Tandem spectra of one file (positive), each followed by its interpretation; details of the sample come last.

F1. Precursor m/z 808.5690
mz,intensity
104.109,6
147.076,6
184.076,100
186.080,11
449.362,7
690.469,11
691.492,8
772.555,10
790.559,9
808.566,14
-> Likely formula C42H82NO11P ([M+H]+, ion C42H83NO11P+). Estimated probability 0.84. Retention 467 s.
Annotated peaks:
- 808.566 C42H83NO11P+ precursor
- 790.559 C42H81NO10P+
- 691.492 C37H72O9P+
- 690.469 C36H69NO9P+
- 449.362 C28H49O4+
- 184.076 C12H10NO+
Structure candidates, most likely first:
- 0.44 CCCCCCCCCCCCCCCC(=O)OCC(COP(=O)([O-])OCC[N+](C)(C)C)OC(=O)CCCCCCCC1OOC(CCCCCCCC)O1 as [M+H]+
- 0.05 CCCCCCCCCCCCCCCC(=O)OCC(COP(=O)(O)OCC[N+](C)(C)C)OC(=O)CCCCCCCC1OOOC1CCCCCCCC as [M]+
- 0.51 none of these

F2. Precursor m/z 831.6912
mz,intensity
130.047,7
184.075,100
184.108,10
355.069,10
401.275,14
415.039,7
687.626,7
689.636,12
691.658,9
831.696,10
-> Likely formula C47H95N2O7P ([M+H]+, ion C47H96N2O7P+). Estimated probability 0.75. Retention 478 s.
Annotated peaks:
- 831.696 C47H96N2O7P+ precursor
- 401.275 C17H42N2O6P+
- 184.075 C12H10NO+

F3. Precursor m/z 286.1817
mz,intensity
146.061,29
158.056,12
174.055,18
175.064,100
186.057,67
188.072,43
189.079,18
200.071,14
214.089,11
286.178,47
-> Likely formula C18H23NO2 ([M+H]+, ion C18H24NO2+). A better scan would help confirm this. Estimated probability 0.86. Retention 479 s.
Annotated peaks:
- 286.178 C18H24NO2+ precursor
- 200.071 C12H10NO2+
- 188.072 C11H10NO2+
- 174.055 C10H8NO2+
- 146.061 C9H8NO+
Structure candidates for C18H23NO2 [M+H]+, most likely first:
- 0.16 1-hydroxy-2-(non-1-en-1-yl)quinolin-4-one, CCCCCCCC=Cc1cc(=O)c2ccccc2n1O
- 0.84 none of these

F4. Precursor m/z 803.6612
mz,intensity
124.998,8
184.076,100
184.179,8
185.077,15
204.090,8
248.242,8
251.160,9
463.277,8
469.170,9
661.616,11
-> Tentative composition C45H92N2O7P+. Retention 481 s.
Annotated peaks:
- 184.076 C12H10NO+
- 124.998 C4HN2O3+

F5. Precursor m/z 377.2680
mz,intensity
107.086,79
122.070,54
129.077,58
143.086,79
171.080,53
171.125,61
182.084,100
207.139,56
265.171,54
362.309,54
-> Tentative composition C23H37O4+. Much of the strong signal is not assigned to this ion. Retention 482 s.

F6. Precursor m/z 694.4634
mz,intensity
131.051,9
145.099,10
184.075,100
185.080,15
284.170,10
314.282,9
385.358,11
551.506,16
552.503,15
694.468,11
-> Tentatively the lipid PS 29:0 (C35H68NO10P, [M+H]+). Estimated probability 0.58. Retention 485 s.
Annotated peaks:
- 694.468 C35H69NO10P+ precursor
- 552.503 C34H66NO4+
- 284.170 C11H26NO7+

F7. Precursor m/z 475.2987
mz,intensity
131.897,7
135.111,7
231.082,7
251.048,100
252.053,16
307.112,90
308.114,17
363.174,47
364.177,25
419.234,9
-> [M+H]+ of C28H43O4P; best candidate, uncertain: bis(2,4-ditert-butylphenyl) hydrogen phosphate, CC(C)(C)c1ccc(OP(=O)(O)Oc2ccc(C(C)(C)C)cc2C(C)(C)C)c(C(C)(C)C)c1. Estimated probability 0.65. Retention 493 s.
Annotated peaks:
- 419.234 C24H36O4P+
- 363.174 C20H28O4P+
- 307.112 C16H20O4P+
- 231.082 C17H11O+
Structure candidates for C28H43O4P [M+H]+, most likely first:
- 0.65 bis(2,4-ditert-butylphenyl) hydrogen phosphate, CC(C)(C)c1ccc(OP(=O)(O)Oc2ccc(C(C)(C)C)cc2C(C)(C)C)c(C(C)(C)C)c1
- 0.35 none of these

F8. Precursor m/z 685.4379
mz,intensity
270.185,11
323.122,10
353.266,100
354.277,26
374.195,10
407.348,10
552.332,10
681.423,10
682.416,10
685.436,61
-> Tentative composition C42H63NaO4P+. Another ion of the same compound would help confirm this. Retention 509 s.

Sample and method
Species named by the depositors: Homo sapiens
Instrument: maXis
Preparation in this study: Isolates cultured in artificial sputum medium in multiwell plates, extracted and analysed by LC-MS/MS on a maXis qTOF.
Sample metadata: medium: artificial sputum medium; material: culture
Data set: CF Strains ASM Media
Keywords: Cystic Fibrosis, isolates, pathogen
